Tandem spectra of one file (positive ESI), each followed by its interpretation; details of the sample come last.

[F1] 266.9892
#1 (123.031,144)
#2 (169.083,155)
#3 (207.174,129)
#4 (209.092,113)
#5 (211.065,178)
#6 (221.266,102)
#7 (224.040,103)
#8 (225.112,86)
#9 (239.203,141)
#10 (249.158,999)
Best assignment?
Likely inorganic or metal-containing ion. This scan alone may not settle the call. (p = 0.78). It comes off at 44.2 min.

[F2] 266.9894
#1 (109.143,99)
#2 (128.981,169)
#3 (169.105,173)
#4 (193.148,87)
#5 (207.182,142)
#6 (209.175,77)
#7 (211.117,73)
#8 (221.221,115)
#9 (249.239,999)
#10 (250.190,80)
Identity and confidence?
Likely inorganic or metal-containing ion. This scan alone may not settle the call. (p = 0.78). It comes off at 39.4 min.

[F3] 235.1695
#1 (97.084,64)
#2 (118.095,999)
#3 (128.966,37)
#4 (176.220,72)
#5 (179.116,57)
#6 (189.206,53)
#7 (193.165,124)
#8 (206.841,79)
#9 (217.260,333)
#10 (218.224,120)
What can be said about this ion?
Tentative composition C15H23O2+. This scan alone may not settle the call. Much of the strong signal is not assigned to this ion. It comes off at 44.7 min.

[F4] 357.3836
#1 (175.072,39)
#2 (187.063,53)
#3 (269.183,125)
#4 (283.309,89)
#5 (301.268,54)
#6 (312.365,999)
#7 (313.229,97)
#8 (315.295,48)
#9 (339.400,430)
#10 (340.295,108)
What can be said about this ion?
Tentative composition C22H49N2O+. Another ion of the same compound would help confirm this. It comes off at 40.0 min.

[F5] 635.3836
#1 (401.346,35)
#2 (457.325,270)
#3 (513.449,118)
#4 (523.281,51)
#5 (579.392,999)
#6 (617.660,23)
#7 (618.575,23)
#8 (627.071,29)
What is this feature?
Candidate ion formulas, none certain: C32H61O8P2+, score 0.28. It comes off at 42.1 min.

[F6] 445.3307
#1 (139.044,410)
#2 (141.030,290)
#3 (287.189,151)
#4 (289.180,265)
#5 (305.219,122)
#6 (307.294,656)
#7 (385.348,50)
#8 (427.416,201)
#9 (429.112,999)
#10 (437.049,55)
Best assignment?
Tentative composition C28H45O4+. Much of the strong signal is not assigned to this ion. It comes off at 44.1 min.

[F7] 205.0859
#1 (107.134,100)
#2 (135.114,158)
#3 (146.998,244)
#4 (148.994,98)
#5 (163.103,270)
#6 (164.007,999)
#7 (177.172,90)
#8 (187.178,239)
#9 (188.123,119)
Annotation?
Likely inorganic or metal-containing ion. This scan alone may not settle the call. (p = 0.78). It comes off at 39.4 min.

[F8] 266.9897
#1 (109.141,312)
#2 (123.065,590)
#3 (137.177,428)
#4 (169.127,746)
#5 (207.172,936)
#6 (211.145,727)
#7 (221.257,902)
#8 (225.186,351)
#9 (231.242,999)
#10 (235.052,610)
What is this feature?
Likely inorganic or metal-containing ion. This scan alone may not settle the call. (p = 0.78). It comes off at 42.6 min.

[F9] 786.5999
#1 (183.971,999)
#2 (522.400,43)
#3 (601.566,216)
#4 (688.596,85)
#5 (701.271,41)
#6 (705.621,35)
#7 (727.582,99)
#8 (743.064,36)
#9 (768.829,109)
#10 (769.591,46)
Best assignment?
Tentative composition C44H85NO8P+. Much of the strong signal is not assigned to this ion. It comes off at 44.1 min.

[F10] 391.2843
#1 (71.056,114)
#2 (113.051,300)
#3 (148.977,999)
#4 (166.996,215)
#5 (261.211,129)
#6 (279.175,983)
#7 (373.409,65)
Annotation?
Tentative composition C24H39O4+. This scan alone may not settle the call. Much of the strong signal is not assigned to this ion. It comes off at 43.4 min.

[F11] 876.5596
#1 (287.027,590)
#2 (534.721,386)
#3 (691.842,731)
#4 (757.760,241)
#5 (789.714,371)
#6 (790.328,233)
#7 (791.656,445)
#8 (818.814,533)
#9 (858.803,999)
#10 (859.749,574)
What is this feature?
Tentative composition C45H83NO13P+. Much of the strong signal is not assigned to this ion. It comes off at 44.2 min.

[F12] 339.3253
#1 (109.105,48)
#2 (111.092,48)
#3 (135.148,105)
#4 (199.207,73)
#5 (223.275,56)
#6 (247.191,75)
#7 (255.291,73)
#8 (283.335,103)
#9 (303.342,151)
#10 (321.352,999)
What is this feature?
Tentative composition C22H43O2+. Much of the strong signal is not assigned to this ion. It comes off at 43.1 min.

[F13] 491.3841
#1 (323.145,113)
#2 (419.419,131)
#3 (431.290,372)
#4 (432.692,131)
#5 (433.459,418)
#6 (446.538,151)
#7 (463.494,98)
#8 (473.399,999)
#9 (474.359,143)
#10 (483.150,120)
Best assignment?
Neutral losses: NH3 to 474.359. It comes off at 42.8 min.

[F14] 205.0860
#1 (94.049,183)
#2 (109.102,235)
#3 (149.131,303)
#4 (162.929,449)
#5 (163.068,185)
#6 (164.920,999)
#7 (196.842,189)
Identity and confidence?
Likely inorganic or metal-containing ion. This scan alone may not settle the call. (p = 0.78). It comes off at 42.9 min.

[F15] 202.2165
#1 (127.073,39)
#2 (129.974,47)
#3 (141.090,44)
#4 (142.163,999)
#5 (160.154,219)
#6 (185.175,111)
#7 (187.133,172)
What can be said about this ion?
Tentative composition C12H28NO+. Much of the strong signal is not assigned to this ion. It comes off at 44.0 min.

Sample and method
Source: Homo sapiens
Mass spectrometer: LTQ Orbitrap Velos
Time: 24 h
Material: primary lung fibroblasts
Treatment: mock infection (no virus)
Method: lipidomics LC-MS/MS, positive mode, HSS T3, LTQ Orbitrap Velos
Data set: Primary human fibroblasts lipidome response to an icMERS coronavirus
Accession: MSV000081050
